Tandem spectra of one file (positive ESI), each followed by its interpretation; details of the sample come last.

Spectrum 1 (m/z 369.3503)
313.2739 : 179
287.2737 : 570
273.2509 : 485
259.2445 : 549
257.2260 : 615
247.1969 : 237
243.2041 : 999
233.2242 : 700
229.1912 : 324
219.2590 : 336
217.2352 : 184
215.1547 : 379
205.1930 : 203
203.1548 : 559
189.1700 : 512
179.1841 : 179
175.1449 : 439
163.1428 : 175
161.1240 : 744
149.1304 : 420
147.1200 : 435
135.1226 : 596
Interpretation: Tentative composition C27H45+. This scan alone may not settle the call. Some main peaks are unassigned, so the spectrum may be mixed. tR 1773 s.

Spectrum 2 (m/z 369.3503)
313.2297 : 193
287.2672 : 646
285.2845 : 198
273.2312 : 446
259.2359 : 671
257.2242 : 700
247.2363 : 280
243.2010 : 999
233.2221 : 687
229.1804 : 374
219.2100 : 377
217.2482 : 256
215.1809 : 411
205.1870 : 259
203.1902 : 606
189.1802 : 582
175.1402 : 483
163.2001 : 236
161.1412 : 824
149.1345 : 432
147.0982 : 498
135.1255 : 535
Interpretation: Tentative composition C27H45+. This scan alone may not settle the call. Some main peaks are unassigned, so the spectrum may be mixed. tR 1783 s.

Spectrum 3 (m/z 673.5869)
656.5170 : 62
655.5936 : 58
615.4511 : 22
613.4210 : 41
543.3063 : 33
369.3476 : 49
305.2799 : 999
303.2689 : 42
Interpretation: Ion C45H78NaO2+, likely [M+Na]+ of C45H78O2; structure open. This scan alone may not settle the call. (p = 0.90). tR 1773 s.
Fragment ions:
- 305.2799: C19H38NaO+

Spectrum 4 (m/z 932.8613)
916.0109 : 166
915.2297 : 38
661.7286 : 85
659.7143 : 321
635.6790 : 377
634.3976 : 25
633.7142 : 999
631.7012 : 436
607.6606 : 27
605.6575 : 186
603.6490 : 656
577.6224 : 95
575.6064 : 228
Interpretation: Tentative composition C59H114NO6+. tR 1776 s.

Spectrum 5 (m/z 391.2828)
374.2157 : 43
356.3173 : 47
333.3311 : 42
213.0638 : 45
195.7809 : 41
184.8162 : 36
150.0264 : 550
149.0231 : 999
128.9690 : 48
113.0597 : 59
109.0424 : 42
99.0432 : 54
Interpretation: [M+H]+ of C24H38O4; a weak lead is Dioctyl Phthalate, CCCCCCCCOC(=O)c1ccccc1C(=O)OCCCCCCCC or something close to it. Class: Benzene and substituted derivatives. (p = 0.58). tR 1784 s.
Chance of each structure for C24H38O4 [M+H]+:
- Dioctyl Phthalate, CCCCCCCCOC(=O)c1ccccc1C(=O)OCCCCCCCC, p=8%
- Diisooctyl phthalate, CC(C)CCCCCOC(=O)c1ccccc1C(=O)OCCCCCC(C)C, p=7%
- Di-n-2-propylpentylphthalate, CCCC(CCC)COC(=O)c1ccccc1C(=O)OCC(CCC)CCC, p=6%
- other, p=79%
Fragment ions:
- 149.0231: C8H5O3+
- 113.0597: C6H9O2+
- 99.0432: C5H7O2+

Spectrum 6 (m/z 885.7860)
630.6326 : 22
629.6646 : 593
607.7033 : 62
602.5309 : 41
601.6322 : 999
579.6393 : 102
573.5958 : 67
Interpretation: Composition C55H106NaO6+; not identified further. This scan alone may not settle the call. tR 1774 s.

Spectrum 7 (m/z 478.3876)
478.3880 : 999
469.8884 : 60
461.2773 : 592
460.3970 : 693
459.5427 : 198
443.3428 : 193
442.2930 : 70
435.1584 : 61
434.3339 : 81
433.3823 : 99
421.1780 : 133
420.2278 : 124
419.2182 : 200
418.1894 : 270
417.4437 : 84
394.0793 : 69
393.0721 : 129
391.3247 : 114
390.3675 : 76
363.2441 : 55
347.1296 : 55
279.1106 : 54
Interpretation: Tentative composition C29H52NO4+. This scan alone may not settle the call. tR 1785 s.

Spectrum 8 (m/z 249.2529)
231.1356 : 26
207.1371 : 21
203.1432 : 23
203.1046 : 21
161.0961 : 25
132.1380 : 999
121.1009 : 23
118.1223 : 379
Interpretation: By mass alone: 132.1380 C7H18NO+, 118.1223 C6H16NO+. Formula: undetermined. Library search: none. tR 1781 s.

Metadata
Sample origin: Homo sapiens
Mass spectrometer: LTQ Velos ETD
Sample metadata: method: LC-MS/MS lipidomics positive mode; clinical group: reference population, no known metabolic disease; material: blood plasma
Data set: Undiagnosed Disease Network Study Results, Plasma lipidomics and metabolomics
